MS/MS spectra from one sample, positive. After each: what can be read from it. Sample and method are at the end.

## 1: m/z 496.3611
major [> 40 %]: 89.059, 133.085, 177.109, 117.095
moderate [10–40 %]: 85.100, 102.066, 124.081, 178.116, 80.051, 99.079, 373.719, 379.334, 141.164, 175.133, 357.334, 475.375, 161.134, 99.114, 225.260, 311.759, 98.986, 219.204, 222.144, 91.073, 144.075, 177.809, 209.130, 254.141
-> Ion formula probably C28H50NO6+. This scan alone may not settle the call. Retention time: 7.7 min.

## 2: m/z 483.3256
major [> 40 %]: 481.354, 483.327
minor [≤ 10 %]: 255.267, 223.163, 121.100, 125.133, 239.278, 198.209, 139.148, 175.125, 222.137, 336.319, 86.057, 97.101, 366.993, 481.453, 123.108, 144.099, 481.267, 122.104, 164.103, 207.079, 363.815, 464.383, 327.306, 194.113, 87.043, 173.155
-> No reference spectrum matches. No formula scored well. Small ions: 139.148 C10H19+, 125.133 C9H17+, 97.101 C7H13+. Retention time: 7.8 min.

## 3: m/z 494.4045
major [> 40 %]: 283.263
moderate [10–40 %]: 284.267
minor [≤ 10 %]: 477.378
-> Ion formula C26H56NO7+; adduct and structure open. Much of the strong signal is not assigned to this ion. Retention time: 7.6 min.

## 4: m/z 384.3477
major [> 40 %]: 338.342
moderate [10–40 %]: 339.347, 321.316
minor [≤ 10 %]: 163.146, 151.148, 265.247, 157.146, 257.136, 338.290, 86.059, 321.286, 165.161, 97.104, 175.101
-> Ion C23H46NO3+, likely [M+H]+ of C23H45NO3; structure open. Retention time: 7.7 min.
Fragment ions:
- 338.342 = C22H44NO+ loss of CH2O2
- 321.316 = C22H41O+ loss of CH5NO2
- 151.148 = C11H19+
- 86.059 = C4H8NO+

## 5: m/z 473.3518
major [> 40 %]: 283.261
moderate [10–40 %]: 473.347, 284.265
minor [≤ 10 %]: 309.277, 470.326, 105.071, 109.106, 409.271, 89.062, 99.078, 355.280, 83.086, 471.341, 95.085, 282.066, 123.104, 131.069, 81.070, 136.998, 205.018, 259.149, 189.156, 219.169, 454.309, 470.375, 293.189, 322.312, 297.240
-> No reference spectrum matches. No formula scored well. Small ions: 95.085 C7H11+, 83.086 C6H11+. Retention time: 7.5 min.

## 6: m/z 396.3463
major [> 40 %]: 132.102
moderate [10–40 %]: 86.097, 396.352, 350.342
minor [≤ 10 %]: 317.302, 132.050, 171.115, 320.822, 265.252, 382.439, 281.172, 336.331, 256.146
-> Ion C24H46NO3+, likely [M+H]+ of C24H45NO3; structure open. Likely class: Carboxylic acids and derivatives. Retention time: 7.6 min.
Fragment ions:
- 350.342 = C23H44NO+ loss of CH2O2
- 265.252 = C18H33O+
- 132.102 = C6H14NO2+
- 86.097 = C5H12N+

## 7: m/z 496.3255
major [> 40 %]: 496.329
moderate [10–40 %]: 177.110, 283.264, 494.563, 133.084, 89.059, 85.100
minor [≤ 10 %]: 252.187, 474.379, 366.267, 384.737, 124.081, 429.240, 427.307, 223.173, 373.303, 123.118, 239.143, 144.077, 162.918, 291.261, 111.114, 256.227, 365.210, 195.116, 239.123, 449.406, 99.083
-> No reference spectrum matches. No formula scored well. Small ions: 89.059 C4H9O2+, 85.100 C6H13+. Commonly read as 89.059 (polyethylene glycol unit), though other structures fit. Retention time: 7.7 min.

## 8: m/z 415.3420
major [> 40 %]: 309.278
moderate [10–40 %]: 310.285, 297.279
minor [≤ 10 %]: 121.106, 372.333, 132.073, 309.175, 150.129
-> [M+H]+ of C24H46O5; a weak lead is 2-[2-(2-hydroxyethoxy)ethoxy]ethyl (Z)-octadec-9-enoate, CCCCCCCCC=CCCCCCCCC(=O)OCCOCCOCCO or something close to it. This scan alone may not settle the call. Retention time: 7.7 min.
Ranked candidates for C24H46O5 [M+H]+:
- 2-[2-(2-hydroxyethoxy)ethoxy]ethyl (Z)-octadec-9-enoate, CCCCCCCCC=CCCCCCCCC(=O)OCCOCCOCCO, p=0.55
- none of these, p=0.45
Fragment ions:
- 309.278 = C20H37O2+
- 297.279 = C19H37O2+

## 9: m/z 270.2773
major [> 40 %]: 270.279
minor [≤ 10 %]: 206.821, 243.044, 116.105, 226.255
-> Ion formula probably C17H36NO+. This scan alone may not settle the call. Retention time: 7.6 min.

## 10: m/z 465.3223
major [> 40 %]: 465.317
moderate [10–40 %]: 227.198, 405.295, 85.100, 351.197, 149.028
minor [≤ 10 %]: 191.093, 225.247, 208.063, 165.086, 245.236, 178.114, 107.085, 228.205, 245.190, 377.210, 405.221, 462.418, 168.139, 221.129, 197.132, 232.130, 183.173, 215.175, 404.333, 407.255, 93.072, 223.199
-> Ion formula probably C27H45O6+. This scan alone may not settle the call. Retention time: 7.7 min.

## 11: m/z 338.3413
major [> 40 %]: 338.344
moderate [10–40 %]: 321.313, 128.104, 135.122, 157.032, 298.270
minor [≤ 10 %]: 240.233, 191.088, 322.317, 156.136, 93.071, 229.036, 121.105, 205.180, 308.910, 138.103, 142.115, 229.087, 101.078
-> Ion C22H44NO+, likely [M+H]+ of C22H43NO; structure open. Retention time: 7.7 min.

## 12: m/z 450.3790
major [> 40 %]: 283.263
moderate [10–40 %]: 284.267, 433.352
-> Ion formula C24H52NO6+; adduct and structure open. Much of the strong signal is not assigned to this ion. Retention time: 7.6 min.

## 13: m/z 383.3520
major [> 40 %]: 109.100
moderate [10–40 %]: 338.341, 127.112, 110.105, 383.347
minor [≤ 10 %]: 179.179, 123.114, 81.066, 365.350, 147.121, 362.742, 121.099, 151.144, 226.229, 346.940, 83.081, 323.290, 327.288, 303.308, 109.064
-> Ion formula C24H47O3+; adduct and structure open. This scan alone may not settle the call. Retention time: 7.8 min.

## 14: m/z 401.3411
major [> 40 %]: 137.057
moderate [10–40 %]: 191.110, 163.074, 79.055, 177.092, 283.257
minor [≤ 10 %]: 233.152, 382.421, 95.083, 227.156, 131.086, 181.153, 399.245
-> Ion formula C27H45O2+; adduct and structure open. This scan alone may not settle the call. Much of the strong signal is not assigned to this ion. Retention time: 7.6 min.

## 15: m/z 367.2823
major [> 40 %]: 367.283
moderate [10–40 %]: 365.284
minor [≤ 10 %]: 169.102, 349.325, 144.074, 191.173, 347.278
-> Ion formula probably C22H39O4+. This scan alone may not settle the call. Retention time: 7.7 min.

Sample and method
Organism: Homo sapiens
MS platform: maXis
Study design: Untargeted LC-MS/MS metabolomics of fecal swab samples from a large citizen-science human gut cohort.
Material: feces
Extract: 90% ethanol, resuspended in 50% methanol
Clinical group: healthy
Dataset: AmericanGut3K dataset
MassIVE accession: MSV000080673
